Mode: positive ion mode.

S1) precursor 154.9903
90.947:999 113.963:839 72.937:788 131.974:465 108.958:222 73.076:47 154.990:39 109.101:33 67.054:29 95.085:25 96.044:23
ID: Reads as inorganic or metal-containing ion. Confidence 0.80. Eluted at 7.4 min.

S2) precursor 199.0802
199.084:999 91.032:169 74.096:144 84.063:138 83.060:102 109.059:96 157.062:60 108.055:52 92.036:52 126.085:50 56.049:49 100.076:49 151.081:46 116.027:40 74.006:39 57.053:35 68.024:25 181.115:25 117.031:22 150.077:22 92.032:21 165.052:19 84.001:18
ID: No annotation. Eluted at 7.4 min.

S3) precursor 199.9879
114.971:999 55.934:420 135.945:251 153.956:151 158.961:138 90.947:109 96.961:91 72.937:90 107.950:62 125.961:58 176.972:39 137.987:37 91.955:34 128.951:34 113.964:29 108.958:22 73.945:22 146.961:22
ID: Reads as inorganic or metal-containing ion. Confidence 0.80. Eluted at 7.0 min.

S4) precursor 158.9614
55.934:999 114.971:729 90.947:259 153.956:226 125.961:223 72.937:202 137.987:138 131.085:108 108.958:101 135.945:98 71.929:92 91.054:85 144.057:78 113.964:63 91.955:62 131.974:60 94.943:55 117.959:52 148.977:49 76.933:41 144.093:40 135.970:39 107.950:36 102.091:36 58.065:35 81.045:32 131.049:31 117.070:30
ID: Reads as inorganic or metal-containing ion. Confidence 0.80. Eluted at 7.0 min.

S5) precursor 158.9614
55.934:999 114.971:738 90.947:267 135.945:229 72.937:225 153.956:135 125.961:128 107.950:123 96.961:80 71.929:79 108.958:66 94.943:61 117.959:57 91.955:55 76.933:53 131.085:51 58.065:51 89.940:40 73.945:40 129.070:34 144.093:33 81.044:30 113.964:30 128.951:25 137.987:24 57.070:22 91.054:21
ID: Reads as inorganic or metal-containing ion. Confidence 0.80. Eluted at 7.4 min.

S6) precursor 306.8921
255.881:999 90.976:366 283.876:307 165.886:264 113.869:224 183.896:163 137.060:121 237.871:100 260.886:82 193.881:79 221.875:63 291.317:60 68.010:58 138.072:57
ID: Reads as inorganic or metal-containing ion. Confidence 0.80. Eluted at 7.2 min.

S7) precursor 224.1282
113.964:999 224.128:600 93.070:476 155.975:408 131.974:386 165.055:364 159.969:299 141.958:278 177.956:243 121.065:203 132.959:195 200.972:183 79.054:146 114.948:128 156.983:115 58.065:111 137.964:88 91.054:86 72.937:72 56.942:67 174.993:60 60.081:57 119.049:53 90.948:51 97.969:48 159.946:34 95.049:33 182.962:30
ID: Best ion formula, uncertain: C12H18NO3+. Some main peaks are unassigned, so the spectrum may be mixed. Eluted at 7.4 min.

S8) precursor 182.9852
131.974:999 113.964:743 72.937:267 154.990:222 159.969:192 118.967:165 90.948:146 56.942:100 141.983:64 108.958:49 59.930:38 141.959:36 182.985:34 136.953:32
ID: Reads as inorganic or metal-containing ion. Confidence 0.80. Eluted at 7.3 min.

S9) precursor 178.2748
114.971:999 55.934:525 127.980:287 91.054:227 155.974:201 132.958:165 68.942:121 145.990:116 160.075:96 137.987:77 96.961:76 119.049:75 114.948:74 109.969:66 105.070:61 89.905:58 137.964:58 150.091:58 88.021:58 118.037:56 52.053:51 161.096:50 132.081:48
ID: No annotation. Eluted at 7.4 min.

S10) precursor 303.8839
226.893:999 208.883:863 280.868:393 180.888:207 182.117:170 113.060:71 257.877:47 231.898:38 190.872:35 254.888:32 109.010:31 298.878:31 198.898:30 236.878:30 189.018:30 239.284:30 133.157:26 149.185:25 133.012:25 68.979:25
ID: Reads as inorganic or metal-containing ion. Confidence 0.80. Eluted at 7.0 min.

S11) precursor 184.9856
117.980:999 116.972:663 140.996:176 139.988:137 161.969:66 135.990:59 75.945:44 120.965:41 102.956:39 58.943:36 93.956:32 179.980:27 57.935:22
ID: Reads as inorganic or metal-containing ion. Confidence 0.80. Eluted at 7.0 min.

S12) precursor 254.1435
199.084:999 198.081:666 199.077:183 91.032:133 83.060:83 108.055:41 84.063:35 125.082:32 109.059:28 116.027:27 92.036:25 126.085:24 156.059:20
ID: Tentatively Irgarol, CSc1nc(NC2CC2)nc(NC(C)(C)C)n1 (C11H19N5S, [M+H]+). Some main peaks are unassigned, so the spectrum may be mixed. Eluted at 7.4 min.

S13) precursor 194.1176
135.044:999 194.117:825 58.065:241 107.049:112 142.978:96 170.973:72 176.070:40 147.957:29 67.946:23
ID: C11H16NO2+; most likely C11H16NO2 as [M]+. No structure assigned. Confidence 0.86. Eluted at 7.3 min.
Assigned peaks: m/z 194.117 C11H16NO2+ precursor; m/z 135.044 C8H7O2+ (loss of C3H9N); m/z 107.049 C7H7O+ (loss of C4H9NO); m/z 58.065 C3H8N+
Structure candidates for C11H16NO2 [M]+, most likely first: 0.57 (4-carboxyphenyl)methyl-trimethylazanium, C[N+](C)(C)Cc1ccc(C(=O)O)cc1; 0.06 (3-carboxyphenyl)methyl-trimethylazanium, C[N+](C)(C)Cc1cccc(C(=O)O)c1; 0.37 something else

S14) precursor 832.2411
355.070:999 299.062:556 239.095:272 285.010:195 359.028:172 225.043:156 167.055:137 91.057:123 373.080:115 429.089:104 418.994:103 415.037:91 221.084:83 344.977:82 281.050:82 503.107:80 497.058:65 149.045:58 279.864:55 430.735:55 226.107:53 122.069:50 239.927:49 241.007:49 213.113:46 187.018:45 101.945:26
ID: Reads as siloxane background ion. Confidence 0.95. Eluted at 7.2 min.

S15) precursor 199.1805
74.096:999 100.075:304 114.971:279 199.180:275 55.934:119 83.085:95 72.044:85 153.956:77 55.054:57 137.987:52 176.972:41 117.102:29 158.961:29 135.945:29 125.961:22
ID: C11H23N2O+; most likely C11H22N2O as [M+H]+. No structure assigned. This scan alone may not settle the call. Confidence 0.91. Eluted at 7.3 min.
Assigned peaks: m/z 199.180 C11H23N2O+ precursor; m/z 100.075 C5H10NO+ (loss of C6H13N); m/z 83.085 C6H11+; m/z 74.096 C4H12N+; m/z 72.044 C3H6NO+; m/z 55.054 C4H7+
Structure candidates for C11H22N2O [M+H]+, most likely first: 0.10 3-cyclohexyl-1,1-diethylurea, CCN(CC)C(=O)NC1CCCCC1; 0.90 something else

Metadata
MS platform: Orbitrap Fusion Lumos
Run type: blank
Method: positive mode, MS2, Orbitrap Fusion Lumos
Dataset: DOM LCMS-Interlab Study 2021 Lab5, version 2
